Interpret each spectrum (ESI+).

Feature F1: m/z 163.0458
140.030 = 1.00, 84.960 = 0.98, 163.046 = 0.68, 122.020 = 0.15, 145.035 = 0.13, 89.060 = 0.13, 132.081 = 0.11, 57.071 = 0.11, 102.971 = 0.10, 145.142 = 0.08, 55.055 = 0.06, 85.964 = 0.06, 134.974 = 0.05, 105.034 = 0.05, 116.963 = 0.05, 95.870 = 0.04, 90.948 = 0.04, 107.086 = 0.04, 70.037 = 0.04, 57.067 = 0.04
Mass differences fit H2O to 145.035. No confident formula. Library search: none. Observed at 5.5 min.

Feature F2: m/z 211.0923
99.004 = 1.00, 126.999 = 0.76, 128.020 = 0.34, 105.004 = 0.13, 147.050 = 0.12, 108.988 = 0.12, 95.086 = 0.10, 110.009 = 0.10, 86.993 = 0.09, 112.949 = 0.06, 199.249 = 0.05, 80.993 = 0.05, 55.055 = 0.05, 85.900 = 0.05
Low-mass fragments fit 95.086 C7H11+, 55.055 C4H7+. No confident formula. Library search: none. Observed at 5.4 min.

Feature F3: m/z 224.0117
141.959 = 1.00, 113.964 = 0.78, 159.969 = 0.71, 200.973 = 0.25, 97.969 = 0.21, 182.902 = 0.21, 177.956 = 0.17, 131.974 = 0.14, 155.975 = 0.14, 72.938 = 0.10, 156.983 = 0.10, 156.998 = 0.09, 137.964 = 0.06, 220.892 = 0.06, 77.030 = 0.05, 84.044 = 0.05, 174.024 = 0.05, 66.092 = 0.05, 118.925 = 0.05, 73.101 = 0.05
Reads as inorganic or metal-containing ion. Confidence 0.80. Observed at 5.5 min.

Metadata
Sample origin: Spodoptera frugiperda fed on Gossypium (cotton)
MS platform: Q Exactive
Preparation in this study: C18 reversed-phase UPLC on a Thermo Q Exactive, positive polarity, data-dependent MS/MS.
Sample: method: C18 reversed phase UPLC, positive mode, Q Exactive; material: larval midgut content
Study: Massive Cotton pos gutcontent faeces
Accession: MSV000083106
